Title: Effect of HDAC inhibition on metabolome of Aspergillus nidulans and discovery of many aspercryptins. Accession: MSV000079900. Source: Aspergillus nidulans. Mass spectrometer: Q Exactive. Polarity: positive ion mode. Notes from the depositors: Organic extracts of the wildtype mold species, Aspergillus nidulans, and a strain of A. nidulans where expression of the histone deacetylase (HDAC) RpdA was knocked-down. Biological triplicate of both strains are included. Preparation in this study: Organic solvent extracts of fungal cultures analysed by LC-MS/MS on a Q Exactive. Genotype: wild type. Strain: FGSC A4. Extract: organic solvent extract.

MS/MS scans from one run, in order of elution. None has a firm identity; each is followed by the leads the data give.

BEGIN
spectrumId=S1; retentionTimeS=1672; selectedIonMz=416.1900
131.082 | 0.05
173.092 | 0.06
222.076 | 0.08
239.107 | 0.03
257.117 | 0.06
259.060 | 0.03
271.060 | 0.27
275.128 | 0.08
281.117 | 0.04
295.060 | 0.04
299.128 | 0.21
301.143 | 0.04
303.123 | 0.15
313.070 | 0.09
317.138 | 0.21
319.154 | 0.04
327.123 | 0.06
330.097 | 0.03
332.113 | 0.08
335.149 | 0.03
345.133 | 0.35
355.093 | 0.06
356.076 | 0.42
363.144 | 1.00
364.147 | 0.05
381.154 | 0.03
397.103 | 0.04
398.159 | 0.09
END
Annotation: By mass alone: 173.092 C7H13N2O3+, 131.082 C5H11N2O2+. Formula: undetermined. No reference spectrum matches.

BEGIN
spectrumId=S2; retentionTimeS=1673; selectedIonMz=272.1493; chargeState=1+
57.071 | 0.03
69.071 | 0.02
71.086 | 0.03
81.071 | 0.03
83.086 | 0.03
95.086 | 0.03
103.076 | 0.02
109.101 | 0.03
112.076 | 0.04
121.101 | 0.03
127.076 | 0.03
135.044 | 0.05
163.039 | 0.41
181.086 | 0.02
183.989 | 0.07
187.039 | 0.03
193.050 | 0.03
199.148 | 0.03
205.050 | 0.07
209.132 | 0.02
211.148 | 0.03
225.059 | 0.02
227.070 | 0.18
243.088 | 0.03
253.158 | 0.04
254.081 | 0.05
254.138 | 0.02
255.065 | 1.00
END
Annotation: Ion formula probably C13H22NO5+. Much of the strong signal is not assigned to this ion.

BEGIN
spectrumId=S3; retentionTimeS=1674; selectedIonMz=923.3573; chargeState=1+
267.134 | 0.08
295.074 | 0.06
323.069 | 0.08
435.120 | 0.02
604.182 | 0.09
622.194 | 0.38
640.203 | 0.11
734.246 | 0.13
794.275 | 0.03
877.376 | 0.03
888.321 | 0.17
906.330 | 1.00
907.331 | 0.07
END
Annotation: Neutral losses: NH3 to 906.330, H2O + NH3 to 888.321. Formula: undetermined. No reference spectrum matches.
